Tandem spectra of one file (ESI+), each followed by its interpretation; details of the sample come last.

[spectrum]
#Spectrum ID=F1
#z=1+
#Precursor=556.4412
539.414 ... 192 [C28H59O9+ (loss of NH3)]
371.227 ... 100 [C16H35O9+]
227.127 ... 74 [C12H19O4+]
177.112 ... 237 [C8H17O4+]
173.153 ... 72 [C10H21O2+]
133.086 ... 676 [C6H13O3+]
123.080 ... 73 [C8H11O+]
117.091 ... 75 [C6H13O2+]
97.101 ... 94 [C7H13+]
89.060 ... 1000 [C4H9O2+]
85.101 ... 295 [C6H13+]
71.086 ... 365 [C5H11+]
59.049 ... 280 [C3H7O+]
57.070 ... 432 [C4H9+]
[M+NH4]+ of C28H58O9; probably Octaethylene glycol monododecyl ether, CCCCCCCCCCCCOCCOCCOCCOCCOCCOCCOCCOCCO or a near isomer. Likely class: Organooxygen compounds. Retention 6.9 min.
Structure candidates for C28H58O9 [M+NH4]+, most likely first: Octaethylene glycol monododecyl ether, CCCCCCCCCCCCOCCOCCOCCOCCOCCOCCOCCOCCO 71% | none of these 29%

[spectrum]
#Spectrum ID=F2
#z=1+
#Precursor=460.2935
364.314 ... 117
363.310 ... 1000 [C20H43O5+ (loss of H3NO3S)]
195.123 ... 348 [C8H19O5+]
177.112 ... 102 [C8H17O4+]
163.075 ... 167 [C10H11O2+]
153.091 ... 108 [C9H13O2+]
133.086 ... 352 [C6H13O3+]
107.085 ... 77 [C8H11+]
105.033 ... 107 [C7H5O+]
95.085 ... 78 [C7H11+]
89.060 ... 769 [C4H9O2+]
85.101 ... 145 [C6H13+]
71.086 ... 199 [C5H11+]
57.070 ... 211 [C4H9+]
Tentatively CCCCCCCCCCCCOCCOCCOCCOCCOS(=O)(=O)O or a related isomer (C20H42O8S, [M+NH4]+). Likely class: Organic sulfuric acids and derivatives. Retention 6.8 min.
Structure candidates for C20H42O8S [M+NH4]+, most likely first: CCCCCCCCCCCCOCCOCCOCCOCCOS(=O)(=O)O 55% | none of these 45%

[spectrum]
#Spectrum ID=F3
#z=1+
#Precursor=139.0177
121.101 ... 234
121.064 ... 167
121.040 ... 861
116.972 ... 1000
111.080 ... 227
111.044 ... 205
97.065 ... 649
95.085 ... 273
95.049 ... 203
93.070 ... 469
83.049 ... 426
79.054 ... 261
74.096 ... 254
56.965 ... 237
No confident match or formula. Retention 6.9 min.

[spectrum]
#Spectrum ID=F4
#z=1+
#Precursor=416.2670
319.284 ... 1000 [C18H39O4+ (loss of H3NO3S)]
227.127 ... 188 [C12H19O4+]
189.112 ... 382 [C9H17O4+]
151.096 ... 935 [C6H15O4+]
133.086 ... 342 [C6H13O3+]
125.096 ... 483 [C8H13O+]
107.085 ... 201 [C8H11+]
97.101 ... 474 [C7H13+]
89.060 ... 989 [C4H9O2+]
85.101 ... 181 [C6H13+]
83.085 ... 197 [C6H11+]
71.086 ... 238 [C5H11+]
59.049 ... 260 [C3H7O+]
57.070 ... 278 [C4H9+]
Tentatively 2-[2-(2-dodecoxyethoxy)ethoxy]ethyl hydrogen sulfate, CCCCCCCCCCCCOCCOCCOCCOS(=O)(=O)O or a related isomer (C18H38O7S, [M+NH4]+). Retention 6.7 min.
Structure candidates for C18H38O7S [M+NH4]+, most likely first: 2-[2-(2-dodecoxyethoxy)ethoxy]ethyl hydrogen sulfate, CCCCCCCCCCCCOCCOCCOCCOS(=O)(=O)O 56% | none of these 44%

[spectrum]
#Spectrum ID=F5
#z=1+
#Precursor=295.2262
277.216 ... 1000 [C18H29O2+ (loss of H2O)]
161.132 ... 159 [C12H17+]
151.112 ... 501 [C10H15O+]
135.117 ... 156 [C10H15+]
133.101 ... 189 [C10H13+]
109.101 ... 204 [C8H13+]
107.085 ... 228 [C8H11+]
95.085 ... 217 [C7H11+]
95.049 ... 186 [C6H7O+]
93.070 ... 267 [C7H9+]
81.070 ... 308 [C6H9+]
71.086 ... 170 [C5H11+]
69.070 ... 229 [C5H9+]
67.054 ... 240 [C5H7+]
C18H31O3+; most likely C18H30O3 as [M+H]+. No structure assigned. Likely class: Fatty Acyls. Retention 6.8 min.

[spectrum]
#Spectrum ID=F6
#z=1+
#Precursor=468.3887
451.364 ... 406 [C24H51O7+ (loss of NH3)]
283.175 ... 261 [C12H27O7+]
177.112 ... 219
133.086 ... 625
109.101 ... 65 [C8H13+]
99.117 ... 71 [C7H15+]
97.101 ... 95 [C7H13+]
95.085 ... 75 [C7H11+]
89.060 ... 1000
85.101 ... 338 [C6H13+]
83.085 ... 97 [C6H11+]
71.086 ... 423 [C5H11+]
69.070 ... 76 [C5H9+]
57.070 ... 444 [C4H9+]
Tentatively Hexaethylene glycol monododecyl ether, CCCCCCCCCCCCOCCOCCOCCOCCOCCOCCO or a related isomer (C24H50O7, [M+NH4]+). Retention 6.9 min.
Structure candidates for C24H50O7 [M+NH4]+, most likely first: Hexaethylene glycol monododecyl ether, CCCCCCCCCCCCOCCOCCOCCOCCOCCOCCO 56% | none of these 44%

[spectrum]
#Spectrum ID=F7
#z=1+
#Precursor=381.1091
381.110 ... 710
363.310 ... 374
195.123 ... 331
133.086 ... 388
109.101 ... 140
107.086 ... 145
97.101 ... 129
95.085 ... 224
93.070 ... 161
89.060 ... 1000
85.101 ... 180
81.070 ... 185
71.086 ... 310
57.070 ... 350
Fragments with one fitting formula: 133.086 C6H13O3+, 109.101 C8H13+, 107.086 C8H11+, 97.101 C7H13+, 95.085 C7H11+, 93.070 C7H9+, 89.060 C4H9O2+, 85.101 C6H13+, 81.070 C6H9+, 71.086 C5H11+, 57.070 C4H9+. Often a marker: 133.086 (polyethylene glycol unit), 89.060 (polyethylene glycol unit); isomers are possible. Retention 6.7 min.

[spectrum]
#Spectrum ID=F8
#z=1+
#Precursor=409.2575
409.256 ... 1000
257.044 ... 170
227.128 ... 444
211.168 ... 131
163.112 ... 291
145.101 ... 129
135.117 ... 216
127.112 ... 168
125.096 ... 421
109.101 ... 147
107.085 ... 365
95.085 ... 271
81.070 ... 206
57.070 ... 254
Formula candidates: C23H37O6+ (92% of fragment height). If C23H37O6+: fragment formulas: 227.128 C12H19O4+, 211.168 C13H23O2+, 163.112 C11H15O+, 145.101 C11H13+, 135.117 C10H15+, 127.112 C8H15O+, 125.096 C8H13O+, 109.101 C8H13+, 107.085 C8H11+, 95.085 C7H11+, 81.070 C6H9+, 57.070 C4H9+. Retention 6.6 min.

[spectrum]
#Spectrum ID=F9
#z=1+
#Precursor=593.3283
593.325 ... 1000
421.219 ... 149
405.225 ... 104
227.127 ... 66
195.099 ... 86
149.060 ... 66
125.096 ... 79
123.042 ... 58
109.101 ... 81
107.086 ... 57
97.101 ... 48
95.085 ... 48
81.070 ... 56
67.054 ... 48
Fragments with one fitting formula: 125.096 C8H13O+, 109.101 C8H13+, 107.086 C8H11+, 97.101 C7H13+, 95.085 C7H11+, 81.070 C6H9+, 67.054 C5H7+. Retention 6.6 min.

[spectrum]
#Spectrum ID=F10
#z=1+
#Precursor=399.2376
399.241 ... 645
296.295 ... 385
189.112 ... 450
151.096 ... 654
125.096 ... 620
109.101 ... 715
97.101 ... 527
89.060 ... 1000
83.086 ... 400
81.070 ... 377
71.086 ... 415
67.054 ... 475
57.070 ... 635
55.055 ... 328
Formula candidates: C21H35O7+ (87% of fragment height). If C21H35O7+: assigned ions: 189.112 C9H17O4+, 151.096 C6H15O4+, 125.096 C8H13O+, 109.101 C8H13+, 97.101 C7H13+, 89.060 C4H9O2+, 83.086 C6H11+, 81.070 C6H9+, 71.086 C5H11+, 67.054 C5H7+, 57.070 C4H9+, 55.055 C4H7+. Retention 6.7 min.

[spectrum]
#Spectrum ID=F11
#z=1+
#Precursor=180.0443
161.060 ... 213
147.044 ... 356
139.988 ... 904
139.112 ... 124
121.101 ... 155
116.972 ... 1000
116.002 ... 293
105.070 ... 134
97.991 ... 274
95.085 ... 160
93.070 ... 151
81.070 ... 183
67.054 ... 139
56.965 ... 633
Fragments with one fitting formula: 105.070 C8H9+, 67.054 C5H7+. Retention 6.7 min.

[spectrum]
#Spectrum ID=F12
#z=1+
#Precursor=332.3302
332.331 ... 699 [C23H42N+ (precursor)]
212.237 ... 191 [C14H30N+]
211.988 ... 21
149.060 ... 236
120.089 ... 45
119.085 ... 1000 [C9H11+]
117.070 ... 21
105.034 ... 23
95.086 ... 26
91.054 ... 48 [C7H7+]
81.070 ... 25
58.065 ... 68 [C3H8N+]
57.070 ... 24
[M]+ of C23H42N; probably dodecyl-[(4-ethylphenyl)methyl]-dimethylazanium, CCCCCCCCCCCC[N+](C)(C)Cc1ccc(CC)cc1 or a near isomer. Retention 6.8 min.
Structure candidates for C23H42N [M]+, most likely first: dodecyl-[(4-ethylphenyl)methyl]-dimethylazanium, CCCCCCCCCCCC[N+](C)(C)Cc1ccc(CC)cc1 74% | none of these 26%

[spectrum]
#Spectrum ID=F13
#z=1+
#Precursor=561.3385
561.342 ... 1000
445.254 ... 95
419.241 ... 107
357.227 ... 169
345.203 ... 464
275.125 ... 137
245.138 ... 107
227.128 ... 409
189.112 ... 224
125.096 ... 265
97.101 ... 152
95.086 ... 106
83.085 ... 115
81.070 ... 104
Fragments with one fitting formula: 125.096 C8H13O+, 97.101 C7H13+, 95.086 C7H11+, 83.085 C6H11+, 81.070 C6H9+. Formula candidates: C30H50NaO8+ (96% of fragment height). Retention 6.7 min.

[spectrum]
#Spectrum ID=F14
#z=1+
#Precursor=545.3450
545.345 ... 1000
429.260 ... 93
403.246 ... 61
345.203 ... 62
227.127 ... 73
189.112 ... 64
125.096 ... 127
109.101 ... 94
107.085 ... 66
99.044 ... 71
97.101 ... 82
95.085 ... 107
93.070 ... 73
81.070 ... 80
Fragments with one fitting formula: 125.096 C8H13O+, 109.101 C8H13+, 107.085 C8H11+, 99.044 C5H7O2+, 97.101 C7H13+, 95.085 C7H11+, 93.070 C7H9+, 81.070 C6H9+. Formula candidates: C30H50NaO7+ (91% of fragment height). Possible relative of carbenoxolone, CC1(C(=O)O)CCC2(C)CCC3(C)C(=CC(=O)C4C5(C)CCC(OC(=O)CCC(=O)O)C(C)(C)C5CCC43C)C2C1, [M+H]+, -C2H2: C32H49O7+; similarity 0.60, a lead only. Retention 6.6 min.

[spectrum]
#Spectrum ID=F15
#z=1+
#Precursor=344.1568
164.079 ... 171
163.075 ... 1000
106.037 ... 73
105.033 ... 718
[M+H]+ of C20H22O5; best candidate, uncertain: Di(propylene glycol) dibenzoate, CC(COCC(C)OC(=O)c1ccccc1)OC(=O)c1ccccc1. The selected precursor is its M+1 isotope peak. Retention 6.7 min.

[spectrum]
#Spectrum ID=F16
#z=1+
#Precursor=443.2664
363.310 ... 582 [C20H43O5+ (loss of SO3)]
195.123 ... 412 [C8H19O5+]
163.075 ... 555 [C10H11O2+]
133.086 ... 509 [C6H13O3+]
109.101 ... 160 [C8H13+]
107.086 ... 173 [C8H11+]
105.033 ... 489 [C7H5O+]
95.085 ... 247 [C7H11+]
89.060 ... 1000 [C4H9O2+]
85.101 ... 272 [C6H13+]
81.070 ... 209 [C6H9+]
71.086 ... 419 [C5H11+]
69.070 ... 154 [C5H9+]
57.070 ... 447 [C4H9+]
C20H43O8S+; most likely C20H42O8S as [M+H]+. No structure assigned. Retention 6.8 min.
Structure candidates for C20H42O8S [M+H]+, most likely first: CCCCCCCCCCCCOCCOCCOCCOCCOS(=O)(=O)O 52% | none of these 48%

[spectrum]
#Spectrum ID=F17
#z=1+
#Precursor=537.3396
537.341 ... 1000 [C28H50NaO8+ (precursor)]
293.211 ... 644 [C18H29O3+]
275.200 ... 486 [C18H27O2+]
245.138 ... 236 [C12H21O5+]
227.128 ... 447 [C12H19O4+]
189.112 ... 333 [C9H17O4+]
125.096 ... 495 [C8H13O+]
107.086 ... 189 [C8H11+]
97.101 ... 390 [C7H13+]
95.085 ... 121 [C7H11+]
83.085 ... 157 [C6H11+]
81.070 ... 141 [C6H9+]
67.054 ... 128 [C5H7+]
55.055 ... 127 [C4H7+]
[M+Na]+ of C28H50O8; best candidate, uncertain: CC(C)(C)CC(C)(C)c1ccc(OCCOCCOCCOCCOCCOCCOCCO)cc1. Another ion of the same compound would help confirm this. Retention 6.8 min.

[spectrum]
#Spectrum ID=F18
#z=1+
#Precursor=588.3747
553.336 ... 377 [C30H49O9+ (loss of H2O + NH3)]
399.238 ... 751 [C21H35O7+]
383.243 ... 401 [C21H35O6+]
227.128 ... 1000 [C12H19O4+]
189.112 ... 596 [C9H17O4+]
173.118 ... 264 [C9H17O3+]
125.096 ... 612 [C8H13O+]
109.101 ... 746 [C8H13+]
107.085 ... 244 [C8H11+]
97.101 ... 323 [C7H13+]
93.070 ... 311 [C7H9+]
81.070 ... 263 [C6H9+]
67.054 ... 392 [C5H7+]
59.049 ... 309 [C3H7O+]
Ion formula probably C30H54NO10+. Retention 6.6 min.

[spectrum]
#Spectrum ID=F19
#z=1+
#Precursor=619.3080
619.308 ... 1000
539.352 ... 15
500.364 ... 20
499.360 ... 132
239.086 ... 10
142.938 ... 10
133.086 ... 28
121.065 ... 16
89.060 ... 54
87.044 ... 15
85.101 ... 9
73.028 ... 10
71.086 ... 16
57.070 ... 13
Losses from the precursor: SO3 to 539.352. Fragments with one fitting formula: 133.086 C6H13O3+, 121.065 C8H9O+, 89.060 C4H9O2+, 87.044 C4H7O2+, 85.101 C6H13+, 73.028 C3H5O2+, 71.086 C5H11+, 57.070 C4H9+. Often a marker: 133.086 (polyethylene glycol unit), 89.060 (polyethylene glycol unit); isomers are possible. Retention 6.9 min.

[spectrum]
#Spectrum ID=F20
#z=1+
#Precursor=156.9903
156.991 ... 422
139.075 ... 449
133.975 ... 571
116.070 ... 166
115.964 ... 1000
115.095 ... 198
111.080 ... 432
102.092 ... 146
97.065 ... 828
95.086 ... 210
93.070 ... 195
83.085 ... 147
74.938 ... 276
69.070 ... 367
Likely inorganic or metal-containing ion. This scan alone may not settle the call. Retention 6.7 min.

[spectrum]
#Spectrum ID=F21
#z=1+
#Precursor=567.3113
567.312 ... 1000 [C28H48NaO10+ (precursor)]
423.198 ... 70 [C20H32NaO8+]
393.224 ... 109 [C20H34NaO6+]
379.209 ... 101 [C19H32NaO6+]
227.127 ... 42 [C12H19O4+]
211.094 ... 66 [C9H16NaO4+]
197.078 ... 66 [C8H14NaO4+]
193.085 ... 32 [C11H13O3+]
149.060 ... 101 [C9H9O2+]
127.111 ... 31 [C8H15O+]
125.096 ... 47 [C8H13O+]
89.060 ... 51 [C4H9O2+]
83.085 ... 31 [C6H11+]
57.070 ... 38 [C4H9+]
Ion formula probably C28H48NaO10+. Retention 6.8 min.

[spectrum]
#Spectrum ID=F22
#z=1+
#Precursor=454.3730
437.347 ... 274 [C23H49O7+ (loss of NH3)]
283.175 ... 149 [C12H27O7+]
243.232 ... 82 [C15H31O2+]
177.112 ... 164 [C8H17O4+]
133.086 ... 519 [C6H13O3+]
125.096 ... 50 [C8H13O+]
97.101 ... 91 [C7H13+]
95.085 ... 56 [C7H11+]
89.060 ... 1000 [C4H9O2+]
85.101 ... 245 [C6H13+]
83.085 ... 70 [C6H11+]
73.065 ... 55 [C4H9O+]
71.086 ... 253 [C5H11+]
57.070 ... 276 [C4H9+]
Tentatively CCCCCCCCCCCOCCOCCOCCOCCOCCOCCO or a related isomer (C23H48O7, [M+NH4]+). Likely class: Organooxygen compounds. Retention 6.9 min.
Structure candidates for C23H48O7 [M+NH4]+, most likely first: CCCCCCCCCCCOCCOCCOCCOCCOCCOCCO 65% | none of these 35%

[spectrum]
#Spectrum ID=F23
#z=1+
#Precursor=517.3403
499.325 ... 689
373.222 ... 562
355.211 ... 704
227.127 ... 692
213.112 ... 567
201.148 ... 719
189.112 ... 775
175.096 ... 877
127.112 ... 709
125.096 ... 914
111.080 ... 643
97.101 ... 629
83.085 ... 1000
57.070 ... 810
Fragments with one fitting formula: 127.112 C8H15O+, 125.096 C8H13O+, 111.080 C7H11O+, 97.101 C7H13+, 83.085 C6H11+, 57.070 C4H9+. Retention 6.7 min.

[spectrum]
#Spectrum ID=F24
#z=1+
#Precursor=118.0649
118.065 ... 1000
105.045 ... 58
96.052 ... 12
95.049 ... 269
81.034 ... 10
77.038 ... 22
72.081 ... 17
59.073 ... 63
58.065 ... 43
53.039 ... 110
Ion formula probably C8H8N+. Retention 6.7 min.

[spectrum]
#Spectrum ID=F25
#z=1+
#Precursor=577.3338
577.331 ... 1000 [C30H50NaO9+ (precursor)]
559.284 ... 117
295.133 ... 261 [C19H19O3+]
279.137 ... 209 [C19H19O2+]
223.075 ... 149 [C15H11O2+]
189.111 ... 94 [C9H17O4+]
133.086 ... 132 [C6H13O3+]
125.096 ... 104 [C8H13O+]
109.101 ... 90 [C8H13+]
107.049 ... 110 [C7H7O+]
93.070 ... 90 [C7H9+]
89.060 ... 190 [C4H9O2+]
81.070 ... 103 [C6H9+]
57.070 ... 111 [C4H9+]
Ion formula probably C30H50NaO9+. This scan alone may not settle the call. Retention 6.7 min.

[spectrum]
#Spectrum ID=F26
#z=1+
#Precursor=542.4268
525.399 ... 145 [C27H57O9+ (loss of NH3)]
371.227 ... 72 [C16H35O9+]
287.258 ... 55 [C17H35O3+]
243.232 ... 89 [C15H31O2+]
177.112 ... 213 [C8H17O4+]
163.075 ... 76 [C10H11O2+]
133.086 ... 592 [C6H13O3+]
117.091 ... 64 [C6H13O2+]
89.060 ... 1000 [C4H9O2+]
87.044 ... 59 [C4H7O2+]
85.101 ... 223 [C6H13+]
73.065 ... 77 [C4H9O+]
71.086 ... 236 [C5H11+]
57.070 ... 241 [C4H9+]
Tentatively CCCCCCCCCCCOCCOCCOCCOCCOCCOCCOCCOCCO or a related isomer (C27H56O9, [M+NH4]+). Retention 6.9 min.
Structure candidates for C27H56O9 [M+NH4]+, most likely first: CCCCCCCCCCCOCCOCCOCCOCCOCCOCCOCCOCCO 59% | none of these 41%

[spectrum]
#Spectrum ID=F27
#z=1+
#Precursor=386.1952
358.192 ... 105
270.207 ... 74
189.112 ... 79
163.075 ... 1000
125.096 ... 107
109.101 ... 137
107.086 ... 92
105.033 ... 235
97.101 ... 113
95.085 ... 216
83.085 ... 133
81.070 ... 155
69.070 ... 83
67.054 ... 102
Formula candidates: C22H28NO5+ (88% of fragment height). If C22H28NO5+: assigned ions: 189.112 C9H17O4+, 163.075 C10H11O2+, 125.096 C8H13O+, 109.101 C8H13+, 107.086 C8H11+, 105.033 C7H5O+, 97.101 C7H13+, 95.085 C7H11+, 83.085 C6H11+, 81.070 C6H9+, 69.070 C5H9+, 67.054 C5H7+. Retention 6.8 min.

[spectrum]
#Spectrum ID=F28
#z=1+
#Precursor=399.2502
399.249 ... 122 [C18H40O7P+ (precursor)]
300.165 ... 43
299.161 ... 505 [C12H28O6P+]
200.076 ... 43
199.073 ... 1000 [C6H16O5P+]
143.010 ... 144 [C2H8O5P+]
125.096 ... 35
125.000 ... 47 [C2H6O4P+]
101.096 ... 471 [C6H13O+]
98.984 ... 119 [H4O4P+]
83.085 ... 283 [C6H11+]
59.049 ... 50 [C3H7O+]
57.070 ... 564 [C4H9+]
55.055 ... 215 [C4H7+]
Likely Tri(butoxyethyl)phosphate, CCCCOCCOP(=O)(OCCOCCCC)OCCOCCCC (C18H39O7P, [M+H]+). Likely class: Organic phosphoric acids and derivatives. Retention 6.8 min.
Structure candidates for C18H39O7P [M+H]+, most likely first: Tri(butoxyethyl)phosphate, CCCCOCCOP(=O)(OCCOCCCC)OCCOCCCC 80% | none of these 20%

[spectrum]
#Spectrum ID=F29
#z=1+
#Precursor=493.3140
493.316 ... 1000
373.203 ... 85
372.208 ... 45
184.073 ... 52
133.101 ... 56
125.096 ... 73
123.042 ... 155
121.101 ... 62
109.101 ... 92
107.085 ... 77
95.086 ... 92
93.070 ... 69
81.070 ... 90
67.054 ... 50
Fragments with one fitting formula: 133.101 C10H13+, 125.096 C8H13O+, 121.101 C9H13+, 109.101 C8H13+, 107.085 C8H11+, 95.086 C7H11+, 93.070 C7H9+, 81.070 C6H9+, 67.054 C5H7+. Formula candidates: C26H46NaO7+ (90% of fragment height). Retention 6.7 min.

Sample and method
Source given for the study: built environment
MS platform: Q Exactive
Study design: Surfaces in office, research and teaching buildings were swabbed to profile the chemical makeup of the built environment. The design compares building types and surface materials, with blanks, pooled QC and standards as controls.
Method: C18 positive ESI Q Exactive Plus
Surface location: elevator_DoorClose
Setting: teaching building
Material: metal surface swab
Extract: 50% ethanol
Title: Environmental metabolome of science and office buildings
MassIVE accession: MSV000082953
